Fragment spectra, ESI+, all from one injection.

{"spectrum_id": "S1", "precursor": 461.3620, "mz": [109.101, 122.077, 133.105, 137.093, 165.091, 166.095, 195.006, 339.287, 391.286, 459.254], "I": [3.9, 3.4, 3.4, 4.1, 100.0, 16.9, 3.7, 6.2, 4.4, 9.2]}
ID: Formula candidates: C29H49O4+, score 0.62. The first would be C29H48O4 as [M+H]+. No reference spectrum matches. Observed at 461 s.

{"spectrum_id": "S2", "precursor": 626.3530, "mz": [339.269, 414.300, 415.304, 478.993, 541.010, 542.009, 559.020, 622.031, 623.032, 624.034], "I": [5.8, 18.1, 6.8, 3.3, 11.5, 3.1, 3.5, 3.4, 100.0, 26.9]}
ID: Likely formula C32H51NO11 ([M+H]+, ion C32H52NO11+). Much of the strong signal is not assigned to this ion. Observed at 295 s.

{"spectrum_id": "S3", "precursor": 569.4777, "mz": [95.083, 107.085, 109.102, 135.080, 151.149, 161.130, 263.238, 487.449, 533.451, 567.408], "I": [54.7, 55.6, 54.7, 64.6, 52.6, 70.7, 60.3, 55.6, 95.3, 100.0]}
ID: Ion formula probably C34H65O6+. Observed at 564 s.

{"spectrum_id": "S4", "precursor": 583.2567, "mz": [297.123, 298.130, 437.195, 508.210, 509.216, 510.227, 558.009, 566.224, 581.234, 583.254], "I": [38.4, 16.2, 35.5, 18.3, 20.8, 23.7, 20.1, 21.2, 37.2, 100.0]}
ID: Ion formula probably C33H35N4O6+. (p = 0.67). Observed at 379 s.
Ranked candidates for C33H34N4O6 [M+H]+: C=CC1=C(C)C(C=c2[nH]c(=Cc3[nH]c(C=C4NC(=O)C(C=C)=C4C)c(C)c3CCC(=O)O)c(CCC(=O)O)c2C)=NC1=O 10%; C=CC1=C(C)C(=O)NC1=Cc1[nH]c(C=c2[nH]c(=CC3=NC(=O)C(C)=C3C=C)c(C)c2CCC(=O)O)c(CCC(=O)O)c1C 9%; C=CC1=C(C)C(=O)NC1=Cc1[nH]c(Cc2[nH]c3c(c2CCC(=O)O)C(C)C2=C(C=C)C(=O)NC2=C3)c(CCC(=O)O)c1C 7%; other 74%

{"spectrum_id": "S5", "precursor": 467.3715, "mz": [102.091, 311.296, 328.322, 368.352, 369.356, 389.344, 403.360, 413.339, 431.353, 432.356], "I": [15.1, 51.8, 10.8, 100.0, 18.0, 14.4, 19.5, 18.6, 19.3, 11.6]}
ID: Neutral losses: 3 H2O to 413.339. Formula: undetermined. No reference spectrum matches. Observed at 500 s.

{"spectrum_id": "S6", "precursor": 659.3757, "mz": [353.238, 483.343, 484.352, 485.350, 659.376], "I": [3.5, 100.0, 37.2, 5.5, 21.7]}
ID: Neutral losses: C6H8O6 to 483.343. Ion formula probably C35H56NaO10+. A better scan would help confirm this. Observed at 460 s.

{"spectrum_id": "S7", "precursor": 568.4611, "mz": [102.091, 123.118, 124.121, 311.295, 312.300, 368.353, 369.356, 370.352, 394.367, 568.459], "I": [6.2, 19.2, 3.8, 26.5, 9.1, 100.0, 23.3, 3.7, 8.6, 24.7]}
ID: Likely formula C33H61NO6 ([M+H]+, ion C33H62NO6+). (p = 0.88). Observed at 503 s.
Ranked candidates for C33H61NO6 [M+H]+: CCCCCCCCCCCCCCCCCC(=O)OCCN1C(C)(C)CC(OC(=O)CCC(=O)O)CC1(C)C (in silico) 22%; other 78%

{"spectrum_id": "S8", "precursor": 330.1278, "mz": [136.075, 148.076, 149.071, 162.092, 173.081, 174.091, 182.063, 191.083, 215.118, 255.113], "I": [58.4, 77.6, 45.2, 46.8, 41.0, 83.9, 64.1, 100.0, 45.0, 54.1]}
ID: [M+H]+ of C17H19N3O2S; best candidate, uncertain: Ufiprazole, COc1ccc2nc(SCc3ncc(C)c(OC)c3C)[nH]c2c1. (p = 0.53). Observed at 260 s.
Ranked candidates for C17H19N3O2S [M+H]+: Ufiprazole, COc1ccc2nc(SCc3ncc(C)c(OC)c3C)[nH]c2c1 53%; COc1c(C)cnc(CSC2=Nc3nc(CO)ccc3C2)c1C 3%; other 44%

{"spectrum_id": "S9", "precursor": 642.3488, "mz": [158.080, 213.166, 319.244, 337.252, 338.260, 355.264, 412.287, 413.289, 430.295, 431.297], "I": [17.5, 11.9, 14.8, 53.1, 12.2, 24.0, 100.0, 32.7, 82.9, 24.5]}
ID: [M+H]+ of C32H51NO12; a weak lead is CC(CCC(=O)NCC(=O)O)C1CCC2C3C(O)CC4CC(OC5OC(C(=O)O)C(O)C(O)C5O)CCC4(C)C3CC(O)C12C or something close to it. Class: Steroids and steroid derivatives. (p = 0.52). Observed at 291 s.
Ranked candidates for C32H51NO12 [M+H]+: CC(CCC(=O)NCC(=O)O)C1CCC2C3C(O)CC4CC(OC5OC(C(=O)O)C(O)C(O)C5O)CCC4(C)C3CC(O)C12C 17%; CC(CCC(=O)NCC(=O)O)C1CCC2C3CCC4CC(OC5OC(C(=O)O)C(O)C(O)C5O)CC(O)C4(C)C3CC(O)C12C 8%; CC(CCC(=O)NCC(=O)O)C1CCC2C3C(O)C(OC4OC(C(=O)O)C(O)C(O)C4O)C4CC(O)CCC4(C)C3CCC12C (in silico) 3%; other 72%

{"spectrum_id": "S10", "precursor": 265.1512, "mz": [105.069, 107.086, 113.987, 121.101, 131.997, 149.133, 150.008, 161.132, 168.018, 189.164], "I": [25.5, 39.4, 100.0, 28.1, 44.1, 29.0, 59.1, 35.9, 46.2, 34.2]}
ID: Fragments with one fitting formula: 121.101 C9H13+, 107.086 C8H11+. Formula: undetermined. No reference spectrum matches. Observed at 352 s.

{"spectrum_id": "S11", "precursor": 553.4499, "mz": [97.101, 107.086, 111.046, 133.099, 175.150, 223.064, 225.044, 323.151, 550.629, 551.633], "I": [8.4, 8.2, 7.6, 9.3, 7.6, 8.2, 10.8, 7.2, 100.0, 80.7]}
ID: Fragments with one fitting formula: 107.086 C8H11+, 97.101 C7H13+. Formula: undetermined. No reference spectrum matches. Observed at 575 s.

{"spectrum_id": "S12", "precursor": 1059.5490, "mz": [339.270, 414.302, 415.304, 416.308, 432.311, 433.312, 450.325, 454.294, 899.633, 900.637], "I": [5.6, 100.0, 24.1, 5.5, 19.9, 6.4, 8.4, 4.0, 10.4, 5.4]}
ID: Ion formula probably C52H87N2O16S2+. Class: Steroids and steroid derivatives. (p = 0.87). Observed at 290 s.
Ranked candidates for C26H43NO8S [2M+H]+: CC(CCC(=O)NCC(=O)O)C1CCC2C3C(O)CC4CC(OS(=O)(=O)O)CCC4(C)C3CCC12C 30%; glycochenodeoxycholic acid 7-sulfate, CC(CCC(=O)NCC(=O)O)C1CCC2C3C(OS(=O)(=O)O)CC4CC(O)CCC4(C)C3CCC12C 4%; other 66%

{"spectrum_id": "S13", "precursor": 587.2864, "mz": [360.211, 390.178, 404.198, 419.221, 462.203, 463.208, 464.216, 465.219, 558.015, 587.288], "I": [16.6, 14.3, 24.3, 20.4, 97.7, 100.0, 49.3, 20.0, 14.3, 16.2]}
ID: Likely formula C33H38N4O6 ([M+H]+, ion C33H39N4O6+). Class: Tetrapyrroles and derivatives. (p = 0.95). Observed at 315 s.
Ranked candidates for C33H38N4O6 [M+H]+: C=CC1=C(C)C(Cc2[nH]c(C=c3[nH]c(=CC4=NC(=O)C(C)C4=CC)c(C)c3CCC(=O)O)c(CCC(=O)O)c2C)NC1=O 30%; other 70%

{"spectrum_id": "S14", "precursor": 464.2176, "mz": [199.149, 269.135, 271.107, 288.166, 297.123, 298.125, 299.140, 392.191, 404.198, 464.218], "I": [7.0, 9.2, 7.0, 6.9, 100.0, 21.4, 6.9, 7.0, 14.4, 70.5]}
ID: Neutral losses: C2H4O2 to 404.198. Likely formula C26H29N3O5 ([M+H]+, ion C26H30N3O5+). Class: Tetrapyrroles and derivatives. (p = 0.79). Observed at 284 s.

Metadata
Source: Homo sapiens
Instrument: maXis
Sample metadata: clinical group: HIV+, Current MDD; mdd onset: After HIV; material: blood plasma
Project: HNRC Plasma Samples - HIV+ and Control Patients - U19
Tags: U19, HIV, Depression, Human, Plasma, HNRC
